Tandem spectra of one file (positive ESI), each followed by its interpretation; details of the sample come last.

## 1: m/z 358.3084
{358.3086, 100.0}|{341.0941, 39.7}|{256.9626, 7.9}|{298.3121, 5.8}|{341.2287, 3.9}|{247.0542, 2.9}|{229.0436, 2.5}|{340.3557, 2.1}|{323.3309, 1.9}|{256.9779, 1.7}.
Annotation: Tentative composition C22H41NNaO+. Another ion of the same compound would help confirm this. tR 230 s.

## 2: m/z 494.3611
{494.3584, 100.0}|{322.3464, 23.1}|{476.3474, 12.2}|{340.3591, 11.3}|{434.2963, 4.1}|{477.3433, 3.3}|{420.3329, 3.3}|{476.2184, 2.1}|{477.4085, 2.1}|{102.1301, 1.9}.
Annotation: Likely the lipid LPE O-20:1 (C25H52NO6P, [M+H]+). A better scan would help confirm this. tR 231 s.
Annotated peaks: m/z 494.3584 C25H53NO6P+ (precursor); m/z 476.3474 C25H51NO5P+ (loss of H2O); m/z 340.3591 C22H46NO+; m/z 322.3464 C22H44N+

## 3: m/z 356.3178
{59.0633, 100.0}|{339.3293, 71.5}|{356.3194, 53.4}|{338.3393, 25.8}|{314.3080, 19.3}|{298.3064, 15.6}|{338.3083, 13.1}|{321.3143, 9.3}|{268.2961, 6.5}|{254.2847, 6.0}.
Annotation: Tentative composition C21H42NO3+. tR 233 s.

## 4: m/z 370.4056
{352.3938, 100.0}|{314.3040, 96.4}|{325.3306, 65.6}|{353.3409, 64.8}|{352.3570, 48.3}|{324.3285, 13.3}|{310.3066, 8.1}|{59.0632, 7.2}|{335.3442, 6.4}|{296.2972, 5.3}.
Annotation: C24H52NO+; most likely C24H51NO as [M+H]+. No structure assigned. tR 233 s.

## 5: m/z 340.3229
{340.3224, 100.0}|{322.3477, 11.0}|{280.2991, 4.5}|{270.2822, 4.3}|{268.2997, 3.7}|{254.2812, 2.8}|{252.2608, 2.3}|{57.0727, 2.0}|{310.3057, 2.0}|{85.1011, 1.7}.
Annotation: Tentative composition C21H42NO2+. A better scan would help confirm this. tR 236 s.

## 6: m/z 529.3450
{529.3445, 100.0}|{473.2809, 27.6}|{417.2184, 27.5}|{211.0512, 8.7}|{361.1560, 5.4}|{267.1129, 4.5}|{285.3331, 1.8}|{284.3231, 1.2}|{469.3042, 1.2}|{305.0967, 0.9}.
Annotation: Tentative composition C32H50O4P+. tR 243 s.
Annotated peaks: m/z 529.3445 C32H50O4P+ (precursor); m/z 473.2809 C28H42O4P+ (loss of C4H8); m/z 417.2184 C24H34O4P+; m/z 361.1560 C20H26O4P+; m/z 211.0512 C10H12O3P+

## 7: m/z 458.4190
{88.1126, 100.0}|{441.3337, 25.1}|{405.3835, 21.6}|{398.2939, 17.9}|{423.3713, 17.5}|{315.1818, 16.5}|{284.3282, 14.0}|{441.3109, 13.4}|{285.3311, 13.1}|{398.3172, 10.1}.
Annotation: Fragments with one fitting formula: 88.1126 C5H14N+. Ranked ion formulas (unconfirmed): C27H56NO4+ (score 0.19, explains 35%). tR 254 s.

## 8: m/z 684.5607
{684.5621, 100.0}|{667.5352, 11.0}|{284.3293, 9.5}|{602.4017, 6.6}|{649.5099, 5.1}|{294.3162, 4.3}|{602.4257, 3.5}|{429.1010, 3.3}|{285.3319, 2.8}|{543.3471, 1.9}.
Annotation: Tentative composition C36H78NO10+. A better scan would help confirm this. tR 255 s.

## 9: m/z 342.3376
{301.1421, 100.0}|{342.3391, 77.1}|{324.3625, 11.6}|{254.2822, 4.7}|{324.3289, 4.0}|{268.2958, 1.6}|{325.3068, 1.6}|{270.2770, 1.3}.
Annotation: Tentative composition C21H44NO2+. A better scan would help confirm this. tR 256 s.

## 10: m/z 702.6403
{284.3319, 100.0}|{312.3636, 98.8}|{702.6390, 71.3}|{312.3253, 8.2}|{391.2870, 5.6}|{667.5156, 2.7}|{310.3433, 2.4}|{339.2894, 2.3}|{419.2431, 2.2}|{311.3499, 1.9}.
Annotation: Ranked ion formulas (unconfirmed): C45H84NO4+ (score 0.88, explains 72%). If C45H84NO4+: assigned ions: 391.2870 C24H39O4+, 312.3636 C21H46N+, 312.3253 C20H42NO+, 284.3319 C19H42N+. tR 257 s.

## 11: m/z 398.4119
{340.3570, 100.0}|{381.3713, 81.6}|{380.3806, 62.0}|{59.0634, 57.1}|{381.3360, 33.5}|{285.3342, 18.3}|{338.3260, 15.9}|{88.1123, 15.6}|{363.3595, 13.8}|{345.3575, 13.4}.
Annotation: Fragments with one fitting formula: 88.1123 C5H14N+. tR 262 s.

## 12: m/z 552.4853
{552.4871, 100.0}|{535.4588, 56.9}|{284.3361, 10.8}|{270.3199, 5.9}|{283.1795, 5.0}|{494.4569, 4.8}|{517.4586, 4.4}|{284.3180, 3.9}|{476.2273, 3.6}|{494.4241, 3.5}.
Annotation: C30H66NO7+; most likely C30H62O7 as [M+NH4]+. No structure assigned. A better scan would help confirm this. tR 267 s.
Possible structures for C30H62O7 [M+NH4]+ (probability): CCCCCCCCCCCCCCCCCCOCCOCCOCCOCCOCCOCCO: 0.44; something else: 0.56
Annotated peaks: m/z 552.4871 C30H66NO7+ (precursor); m/z 535.4588 C30H63O7+ (loss of NH3)

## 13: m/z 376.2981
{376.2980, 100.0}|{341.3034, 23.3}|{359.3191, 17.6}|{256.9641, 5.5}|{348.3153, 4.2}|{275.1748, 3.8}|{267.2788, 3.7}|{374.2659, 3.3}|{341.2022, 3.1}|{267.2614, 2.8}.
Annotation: Tentative composition C22H43KNO+. Another ion of the same compound would help confirm this. tR 272 s.

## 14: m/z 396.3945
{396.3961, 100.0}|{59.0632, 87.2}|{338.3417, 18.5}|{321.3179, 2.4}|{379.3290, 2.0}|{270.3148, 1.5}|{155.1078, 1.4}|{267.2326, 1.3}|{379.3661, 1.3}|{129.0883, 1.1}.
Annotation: Tentative composition C24H50N3O+. Another ion of the same compound would help confirm this. tR 272 s.

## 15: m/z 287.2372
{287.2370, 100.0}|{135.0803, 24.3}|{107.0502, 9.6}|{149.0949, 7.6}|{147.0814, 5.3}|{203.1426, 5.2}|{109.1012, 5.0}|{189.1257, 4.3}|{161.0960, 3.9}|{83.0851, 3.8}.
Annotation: C20H31O+; most likely C20H30O as [M+H]+. No structure assigned. tR 273 s.
Annotated peaks: m/z 287.2370 C20H31O+ (precursor); m/z 203.1426 C14H19O+ (loss of C6H12); m/z 161.0960 C11H13O+; m/z 147.0814 C10H11O+; m/z 135.0803 C9H11O+; m/z 109.1012 C8H13+; m/z 107.0502 C7H7O+; m/z 83.0851 C6H11+

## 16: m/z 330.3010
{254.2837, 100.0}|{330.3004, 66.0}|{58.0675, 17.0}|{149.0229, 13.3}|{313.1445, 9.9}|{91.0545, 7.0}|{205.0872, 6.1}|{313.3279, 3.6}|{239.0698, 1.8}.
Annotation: Tentative composition C19H40NO3+. tR 273 s.
Annotated peaks: m/z 330.3004 C19H40NO3+ (precursor); m/z 254.2837 C17H36N+ (loss of C2H4O3); m/z 91.0545 C7H7+

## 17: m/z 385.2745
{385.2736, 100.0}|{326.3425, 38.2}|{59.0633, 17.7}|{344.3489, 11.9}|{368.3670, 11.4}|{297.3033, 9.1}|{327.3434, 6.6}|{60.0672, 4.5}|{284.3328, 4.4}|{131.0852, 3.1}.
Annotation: Tentative composition C25H37O3+. A better scan would help confirm this. tR 274 s.

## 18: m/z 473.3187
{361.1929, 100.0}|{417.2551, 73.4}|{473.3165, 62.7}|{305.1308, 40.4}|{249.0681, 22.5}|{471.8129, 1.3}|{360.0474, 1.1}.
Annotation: Tentative composition C29H46O3P+. tR 274 s.
Possible structures for C29H45O3P [M+H]+ (probability): CC(C)(C)c1ccc(OP(C)(=O)Oc2ccc(C(C)(C)C)cc2C(C)(C)C)c(C(C)(C)C)c1: 0.30; bis(2,4-ditert-butylphenyl) methyl phosphite, COP(Oc1ccc(C(C)(C)C)cc1C(C)(C)C)Oc1ccc(C(C)(C)C)cc1C(C)(C)C: 0.11; Cc1cc(C(C)(C)C)c(OP(O)Oc2ccc(C(C)(C)C)cc2C(C)(C)C)c(C(C)(C)C)c1: 0.04; Cc1cc(C(C)(C)C)cc(C(C)(C)C)c1OP(O)Oc1ccc(C(C)(C)C)cc1C(C)(C)C: 0.03; something else: 0.52
Annotated peaks: m/z 473.3165 C29H46O3P+ (precursor); m/z 417.2551 C25H38O3P+ (loss of C4H8); m/z 361.1929 C21H30O3P+; m/z 305.1308 C17H22O3P+; m/z 249.0681 C13H14O3P+

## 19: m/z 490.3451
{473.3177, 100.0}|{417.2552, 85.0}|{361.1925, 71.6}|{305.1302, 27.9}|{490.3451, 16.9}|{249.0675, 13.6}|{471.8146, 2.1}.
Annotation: Tentative composition C29H49NO3P+. Likely class: Benzene and substituted derivatives. tR 275 s.
Possible structures for C29H45O3P [M+NH4]+ (probability): bis(2,4-ditert-butylphenyl) methyl phosphite, COP(Oc1ccc(C(C)(C)C)cc1C(C)(C)C)Oc1ccc(C(C)(C)C)cc1C(C)(C)C: 0.30; CC(C)(C)c1ccc(OP(C)(=O)Oc2ccc(C(C)(C)C)cc2C(C)(C)C)c(C(C)(C)C)c1: 0.11; something else: 0.59
Annotated peaks: m/z 490.3451 C29H49NO3P+ (precursor); m/z 473.3177 C29H46O3P+ (loss of NH3); m/z 417.2552 C25H38O3P+ (loss of C4H11N); m/z 361.1925 C21H30O3P+; m/z 305.1302 C17H22O3P+; m/z 249.0675 C13H14O3P+

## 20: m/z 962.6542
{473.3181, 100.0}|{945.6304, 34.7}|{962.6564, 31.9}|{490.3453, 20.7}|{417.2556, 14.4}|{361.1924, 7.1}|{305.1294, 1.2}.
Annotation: Tentative composition C58H94NO6P2+. Likely class: Benzene and substituted derivatives. Another ion of the same compound would help confirm this. tR 278 s.
Annotated peaks: m/z 962.6564 C58H94NO6P2+ (precursor); m/z 945.6304 C58H91O6P2+ (loss of NH3)

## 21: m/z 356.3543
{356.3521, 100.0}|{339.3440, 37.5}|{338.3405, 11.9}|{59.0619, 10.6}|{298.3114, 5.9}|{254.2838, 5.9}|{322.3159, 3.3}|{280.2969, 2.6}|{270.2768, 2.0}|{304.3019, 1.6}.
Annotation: Tentative composition C22H46NO2+. tR 279 s.

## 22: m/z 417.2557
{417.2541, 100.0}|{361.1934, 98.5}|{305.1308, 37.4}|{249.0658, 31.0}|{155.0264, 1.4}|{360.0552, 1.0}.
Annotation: C25H38O3P+; most likely C25H37O3P as [M+H]+. No structure assigned. Likely class: Benzene and substituted derivatives. A better scan would help confirm this. tR 279 s.
Possible structures for C25H37O3P [M+H]+ (probability): CC(C)(C)c1ccc(OP(C)(=O)Oc2ccc(C(C)(C)C)cc2C(C)(C)C)cc1 (in silico): 0.06; Cc1ccc(OP(O)Oc2ccc(C(C)(C)C)cc2C(C)(C)C)c(C(C)(C)C)c1: 0.04; Cc1cc(C(C)(C)C)ccc1OP(O)Oc1ccc(C(C)(C)C)cc1C(C)(C)C: 0.03; something else: 0.87
Annotated peaks: m/z 417.2541 C25H38O3P+ (precursor); m/z 361.1934 C21H30O3P+ (loss of C4H8); m/z 305.1308 C17H22O3P+

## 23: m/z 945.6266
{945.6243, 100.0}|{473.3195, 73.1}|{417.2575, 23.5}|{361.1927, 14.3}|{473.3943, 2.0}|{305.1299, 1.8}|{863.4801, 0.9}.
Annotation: Tentative composition C58H91O6P2+. tR 280 s.

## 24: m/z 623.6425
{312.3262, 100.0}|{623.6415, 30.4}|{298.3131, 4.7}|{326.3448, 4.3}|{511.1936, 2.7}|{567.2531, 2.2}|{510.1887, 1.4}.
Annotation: Tentative composition C40H83N2O2+. tR 281 s.
Annotated peaks: m/z 623.6415 C40H83N2O2+ (precursor); m/z 312.3262 C20H42NO+

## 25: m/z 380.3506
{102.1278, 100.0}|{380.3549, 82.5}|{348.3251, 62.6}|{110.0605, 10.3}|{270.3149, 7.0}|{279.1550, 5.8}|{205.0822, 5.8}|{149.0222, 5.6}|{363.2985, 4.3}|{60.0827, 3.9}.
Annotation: Precursor loses CH4O to 348.3251. Ranked ion formulas (unconfirmed): C24H46NO2+ (score 0.55, explains 57%). Top candidate: [M+H]+ of C24H45NO2. If C24H46NO2+: main product ions: 348.3251 C23H42NO+, 270.3149 C18H40N+, 110.0605 C6H8NO+, 102.1278 C6H16N+. tR 284 s.

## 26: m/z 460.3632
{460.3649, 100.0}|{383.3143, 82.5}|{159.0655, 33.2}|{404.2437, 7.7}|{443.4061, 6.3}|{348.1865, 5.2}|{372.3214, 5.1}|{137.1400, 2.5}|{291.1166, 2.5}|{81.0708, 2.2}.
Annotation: Tentative composition C25H50NO6+. tR 284 s.
Annotated peaks: m/z 460.3649 C25H50NO6+ (precursor); m/z 383.3143 C23H43O4+ (loss of C2H7NO2); m/z 159.0655 C7H11O4+

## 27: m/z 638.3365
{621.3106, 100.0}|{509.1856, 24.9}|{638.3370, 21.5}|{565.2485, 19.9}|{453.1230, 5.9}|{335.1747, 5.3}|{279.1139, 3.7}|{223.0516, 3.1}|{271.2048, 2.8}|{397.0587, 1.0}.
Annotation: Tentative composition C33H54NO7P2+. tR 285 s.
Possible structures for C33H50O7P2 [M+NH4]+ (probability): CC(C)(C)c1ccc(OP2OCC3(CO2)COP(=O)(Oc2ccc(C(C)(C)C)cc2C(C)(C)C)OC3)c(C(C)(C)C)c1: 0.39; something else: 0.61
Annotated peaks: m/z 638.3370 C33H54NO7P2+ (precursor); m/z 621.3106 C33H51O7P2+ (loss of NH3); m/z 565.2485 C29H43O7P2+ (loss of C4H11N); m/z 509.1856 C25H35O7P2+; m/z 453.1230 C21H27O7P2+; m/z 335.1747 C12H33O6P2+

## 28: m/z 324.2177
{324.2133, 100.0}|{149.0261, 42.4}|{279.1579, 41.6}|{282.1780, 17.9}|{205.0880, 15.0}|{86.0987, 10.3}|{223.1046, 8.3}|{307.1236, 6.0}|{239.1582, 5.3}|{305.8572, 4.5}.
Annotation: The ion is C18H30NO4+. A better scan would help confirm this. tR 289 s.

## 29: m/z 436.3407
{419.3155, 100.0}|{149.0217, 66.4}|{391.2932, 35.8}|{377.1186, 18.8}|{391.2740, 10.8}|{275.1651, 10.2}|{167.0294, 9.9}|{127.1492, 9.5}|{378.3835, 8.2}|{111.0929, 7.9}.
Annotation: Precursor loses NH3 to 419.3155. Fragments with one fitting formula: 127.1492 C9H19+. tR 290 s.

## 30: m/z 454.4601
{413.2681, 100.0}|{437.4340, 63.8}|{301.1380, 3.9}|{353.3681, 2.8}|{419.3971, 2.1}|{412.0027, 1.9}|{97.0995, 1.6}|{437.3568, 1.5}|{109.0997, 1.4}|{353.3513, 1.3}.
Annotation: Tentative composition C29H60NO2+. Much of the strong signal is not assigned to this ion. tR 290 s.

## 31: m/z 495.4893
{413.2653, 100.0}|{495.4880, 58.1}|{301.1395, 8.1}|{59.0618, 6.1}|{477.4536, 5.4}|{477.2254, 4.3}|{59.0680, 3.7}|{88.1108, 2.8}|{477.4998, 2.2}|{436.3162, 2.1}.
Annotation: Tentative composition C31H63N2O2+. Another ion of the same compound would help confirm this. tR 290 s.

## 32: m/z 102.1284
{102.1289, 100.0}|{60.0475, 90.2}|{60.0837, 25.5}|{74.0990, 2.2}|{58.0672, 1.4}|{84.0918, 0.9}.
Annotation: Tentative composition C6H16N+. tR 291 s.

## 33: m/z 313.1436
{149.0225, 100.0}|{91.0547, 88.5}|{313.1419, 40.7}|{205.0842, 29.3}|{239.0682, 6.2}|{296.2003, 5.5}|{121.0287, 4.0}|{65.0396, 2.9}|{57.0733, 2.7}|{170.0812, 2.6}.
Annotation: [M+H]+ of C19H20O4; probably Benzyl butyl phthalate, CCCCOC(=O)c1ccccc1C(=O)OCc1ccccc1 or a near isomer. Likely class: Benzene and substituted derivatives. A better scan would help confirm this. tR 292 s.
Possible structures for C19H20O4 [M+H]+ (probability): Benzyl butyl phthalate, CCCCOC(=O)c1ccccc1C(=O)OCc1ccccc1: 0.80; something else: 0.20
Annotated peaks: m/z 313.1419 C19H21O4+ (precursor); m/z 149.0225 C8H5O3+; m/z 91.0547 C7H7+

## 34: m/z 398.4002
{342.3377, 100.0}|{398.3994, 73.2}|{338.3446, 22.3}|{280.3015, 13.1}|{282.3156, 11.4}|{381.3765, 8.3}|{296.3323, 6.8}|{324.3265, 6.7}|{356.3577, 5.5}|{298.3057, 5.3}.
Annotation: Tentative composition C25H52NO2+. tR 293 s.
Annotated peaks: m/z 398.3994 C25H52NO2+ (precursor); m/z 342.3377 C21H44NO2+ (loss of C4H8); m/z 324.3265 C21H42NO+ (loss of C4H10O); m/z 296.3323 C20H42N+; m/z 282.3156 C19H40N+; m/z 280.3015 C19H38N+

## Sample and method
Species: Mus musculus
Treatment: high-fat diet, diet reversed to control
Strain: C57BL/6
Time: 24 weeks of age
Material: sciatic nerve
Study: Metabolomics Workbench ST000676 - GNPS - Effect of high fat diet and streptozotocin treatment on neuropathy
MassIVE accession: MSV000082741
